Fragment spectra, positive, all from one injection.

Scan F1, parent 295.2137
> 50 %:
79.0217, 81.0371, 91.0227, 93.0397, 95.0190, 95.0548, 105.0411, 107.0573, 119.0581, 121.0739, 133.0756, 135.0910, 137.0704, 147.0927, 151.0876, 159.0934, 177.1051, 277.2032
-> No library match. Formula: undetermined. Neutral losses: H2O to 277.2032. By mass alone: 135.0910 C8H11N2+, 133.0756 C8H9N2+. Retention 249 s.

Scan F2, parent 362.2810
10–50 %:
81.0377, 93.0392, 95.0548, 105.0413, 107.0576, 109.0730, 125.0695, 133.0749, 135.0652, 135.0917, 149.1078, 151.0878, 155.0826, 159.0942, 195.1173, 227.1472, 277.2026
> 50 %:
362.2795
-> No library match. Formula: undetermined. By mass alone: 149.1078 C9H13N2+, 135.0917 C8H11N2+. Retention 252 s.

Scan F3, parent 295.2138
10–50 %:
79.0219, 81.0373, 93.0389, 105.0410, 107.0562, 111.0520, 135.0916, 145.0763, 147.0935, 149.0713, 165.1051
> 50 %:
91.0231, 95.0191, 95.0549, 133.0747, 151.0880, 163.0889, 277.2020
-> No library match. Formula: undetermined. Neutral losses: H2O to 277.2020. By mass alone: 145.0763 C9H9N2+, 135.0916 C8H11N2+. Retention 254 s.

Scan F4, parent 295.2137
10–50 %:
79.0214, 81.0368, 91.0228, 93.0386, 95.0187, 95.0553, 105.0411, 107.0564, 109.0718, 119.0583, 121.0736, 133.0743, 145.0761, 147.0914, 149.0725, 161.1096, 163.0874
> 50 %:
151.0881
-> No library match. Formula: undetermined. By mass alone: 147.0914 C9H11N2+, 145.0761 C9H9N2+. Retention 255 s.

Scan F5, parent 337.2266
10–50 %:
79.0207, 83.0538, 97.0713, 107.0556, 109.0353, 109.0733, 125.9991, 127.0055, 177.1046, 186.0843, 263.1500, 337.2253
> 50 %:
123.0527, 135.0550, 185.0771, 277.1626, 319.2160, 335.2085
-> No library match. Formula: undetermined. Neutral losses: H2O to 319.2160. Retention 259 s.

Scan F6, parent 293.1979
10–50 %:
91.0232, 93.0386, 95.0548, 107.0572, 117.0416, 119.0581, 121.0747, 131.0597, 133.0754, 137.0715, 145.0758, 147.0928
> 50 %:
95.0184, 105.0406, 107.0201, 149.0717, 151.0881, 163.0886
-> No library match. Formula: undetermined. By mass alone: 145.0758 C9H9N2+, 133.0754 C8H9N2+, 131.0597 C8H7N2+. Retention 259 s.

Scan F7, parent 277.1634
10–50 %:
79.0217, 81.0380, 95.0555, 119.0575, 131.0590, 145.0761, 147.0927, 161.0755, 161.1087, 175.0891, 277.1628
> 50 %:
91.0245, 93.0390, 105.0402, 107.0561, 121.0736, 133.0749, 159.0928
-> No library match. Formula: undetermined. Retention 262 s.

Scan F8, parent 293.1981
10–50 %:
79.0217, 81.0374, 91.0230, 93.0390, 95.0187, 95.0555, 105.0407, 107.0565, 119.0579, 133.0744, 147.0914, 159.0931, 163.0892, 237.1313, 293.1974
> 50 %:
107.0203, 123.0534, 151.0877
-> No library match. Formula: undetermined. By mass alone: 147.0914 C9H11N2+. Retention 263 s.

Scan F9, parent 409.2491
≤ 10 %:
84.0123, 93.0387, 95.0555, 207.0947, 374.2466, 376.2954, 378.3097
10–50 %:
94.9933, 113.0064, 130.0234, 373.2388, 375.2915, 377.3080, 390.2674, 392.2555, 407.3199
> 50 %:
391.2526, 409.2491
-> Tentative composition C25H33N2O3+. This scan alone may not settle the call. Much of the strong signal is not assigned to this ion. Retention 263 s.

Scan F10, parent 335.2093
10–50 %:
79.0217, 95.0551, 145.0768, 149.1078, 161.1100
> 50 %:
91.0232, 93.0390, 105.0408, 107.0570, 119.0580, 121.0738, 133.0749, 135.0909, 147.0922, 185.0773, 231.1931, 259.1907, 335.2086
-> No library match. Formula: undetermined. By mass alone: 149.1078 C9H13N2+, 147.0922 C9H11N2+, 135.0909 C8H11N2+. Retention 263 s.

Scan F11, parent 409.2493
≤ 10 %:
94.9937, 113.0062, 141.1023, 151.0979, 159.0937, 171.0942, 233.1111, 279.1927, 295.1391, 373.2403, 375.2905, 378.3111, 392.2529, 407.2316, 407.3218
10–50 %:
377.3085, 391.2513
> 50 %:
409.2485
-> Tentative composition C25H33N2O3+. This scan alone may not settle the call. Retention 265 s.

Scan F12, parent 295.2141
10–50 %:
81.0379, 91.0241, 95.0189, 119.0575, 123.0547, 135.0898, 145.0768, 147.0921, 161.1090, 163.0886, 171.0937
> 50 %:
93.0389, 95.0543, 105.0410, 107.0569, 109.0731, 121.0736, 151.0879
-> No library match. Formula: undetermined. By mass alone: 147.0921 C9H11N2+. Retention 265 s.

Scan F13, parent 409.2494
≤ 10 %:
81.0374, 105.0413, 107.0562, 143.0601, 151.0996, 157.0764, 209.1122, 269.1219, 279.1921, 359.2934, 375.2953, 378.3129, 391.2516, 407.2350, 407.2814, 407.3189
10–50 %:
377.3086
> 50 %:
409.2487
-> Tentative composition C25H33N2O3+. This scan alone may not settle the call. Retention 266 s.

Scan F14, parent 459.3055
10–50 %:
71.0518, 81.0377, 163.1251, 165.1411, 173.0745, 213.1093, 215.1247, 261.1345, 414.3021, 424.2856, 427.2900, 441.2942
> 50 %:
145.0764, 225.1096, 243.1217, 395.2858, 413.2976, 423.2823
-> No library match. Formula: undetermined. Neutral losses: H2O to 441.2942, 2 H2O to 423.2823, CH2O2 to 413.2976. By mass alone: 145.0764 C9H9N2+. Retention 266 s.

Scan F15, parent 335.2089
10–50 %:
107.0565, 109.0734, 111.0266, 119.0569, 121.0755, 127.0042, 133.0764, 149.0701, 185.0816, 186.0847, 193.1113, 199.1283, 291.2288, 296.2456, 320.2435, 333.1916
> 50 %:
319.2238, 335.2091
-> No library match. Formula: undetermined. By mass alone: 133.0764 C8H9N2+, 121.0755 C7H9N2+. Retention 266 s.

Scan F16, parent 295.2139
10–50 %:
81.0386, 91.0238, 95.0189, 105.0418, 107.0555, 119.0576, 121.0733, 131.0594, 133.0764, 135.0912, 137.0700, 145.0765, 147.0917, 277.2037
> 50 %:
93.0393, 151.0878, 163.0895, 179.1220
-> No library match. Formula: undetermined. Neutral losses: H2O to 277.2037. By mass alone: 147.0917 C9H11N2+, 145.0765 C9H9N2+, 135.0912 C8H11N2+, 133.0764 C8H9N2+. Retention 267 s.

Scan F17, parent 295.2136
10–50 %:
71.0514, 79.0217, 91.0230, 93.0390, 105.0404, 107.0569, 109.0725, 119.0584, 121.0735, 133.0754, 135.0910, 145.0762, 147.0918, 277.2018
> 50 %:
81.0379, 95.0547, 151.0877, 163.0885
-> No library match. Formula: undetermined. Neutral losses: H2O to 277.2018. By mass alone: 147.0918 C9H11N2+, 145.0762 C9H9N2+, 135.0910 C8H11N2+, 133.0754 C8H9N2+. Retention 268 s.

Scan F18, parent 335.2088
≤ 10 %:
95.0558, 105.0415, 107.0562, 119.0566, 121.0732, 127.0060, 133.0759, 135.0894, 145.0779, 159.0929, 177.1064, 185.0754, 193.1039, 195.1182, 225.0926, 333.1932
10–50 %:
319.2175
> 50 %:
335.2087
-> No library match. Formula: undetermined. By mass alone: 133.0759 C8H9N2+. Retention 269 s.

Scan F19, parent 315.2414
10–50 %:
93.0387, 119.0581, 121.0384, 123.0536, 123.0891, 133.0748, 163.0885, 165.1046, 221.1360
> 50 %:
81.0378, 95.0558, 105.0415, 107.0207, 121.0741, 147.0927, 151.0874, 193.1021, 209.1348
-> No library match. Formula: undetermined. Retention 270 s.

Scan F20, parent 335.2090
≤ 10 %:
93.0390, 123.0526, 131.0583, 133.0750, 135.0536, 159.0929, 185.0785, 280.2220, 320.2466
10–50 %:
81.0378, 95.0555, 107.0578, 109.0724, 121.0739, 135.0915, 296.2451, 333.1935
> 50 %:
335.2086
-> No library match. Formula: undetermined. By mass alone: 135.0915 C8H11N2+. Retention 271 s.

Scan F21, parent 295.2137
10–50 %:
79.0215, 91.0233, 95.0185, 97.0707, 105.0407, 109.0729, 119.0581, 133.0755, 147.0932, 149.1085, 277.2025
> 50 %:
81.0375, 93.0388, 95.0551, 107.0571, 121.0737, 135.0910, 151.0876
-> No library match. Formula: undetermined. Neutral losses: H2O to 277.2025. By mass alone: 135.0910 C8H11N2+, 133.0755 C8H9N2+. Retention 271 s.

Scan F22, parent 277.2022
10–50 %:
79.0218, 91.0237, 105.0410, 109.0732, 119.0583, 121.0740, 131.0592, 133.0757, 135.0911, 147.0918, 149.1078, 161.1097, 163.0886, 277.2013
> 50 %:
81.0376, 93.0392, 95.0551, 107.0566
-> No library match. Formula: undetermined. By mass alone: 149.1078 C9H13N2+, 147.0918 C9H11N2+, 135.0911 C8H11N2+, 133.0757 C8H9N2+. Retention 272 s.

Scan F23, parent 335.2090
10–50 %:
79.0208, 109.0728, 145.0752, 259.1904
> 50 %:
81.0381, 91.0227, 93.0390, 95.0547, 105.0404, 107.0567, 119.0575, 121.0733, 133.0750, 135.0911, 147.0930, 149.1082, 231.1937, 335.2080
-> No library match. Formula: undetermined. By mass alone: 145.0752 C9H9N2+, 135.0911 C8H11N2+. Retention 273 s.

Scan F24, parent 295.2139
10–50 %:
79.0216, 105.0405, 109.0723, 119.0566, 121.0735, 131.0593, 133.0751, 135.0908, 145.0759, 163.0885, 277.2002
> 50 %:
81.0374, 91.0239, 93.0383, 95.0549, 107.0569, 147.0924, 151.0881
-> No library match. Formula: undetermined. By mass alone: 145.0759 C9H9N2+, 133.0751 C8H9N2+. Retention 273 s.

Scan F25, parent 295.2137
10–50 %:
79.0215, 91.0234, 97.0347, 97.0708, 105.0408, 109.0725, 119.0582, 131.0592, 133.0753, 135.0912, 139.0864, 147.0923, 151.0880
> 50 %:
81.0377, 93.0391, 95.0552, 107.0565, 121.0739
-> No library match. Formula: undetermined. By mass alone: 135.0912 C8H11N2+, 133.0753 C8H9N2+. Retention 276 s.

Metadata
Organism or sample type: Clitocybe Gray Group
Instrument: impact HD
Material: mushroom fruiting body tissue
Extract: methanol
Setting: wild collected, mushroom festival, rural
Data set: Mount Pisgah Mushrooms 2019 Samples
Repository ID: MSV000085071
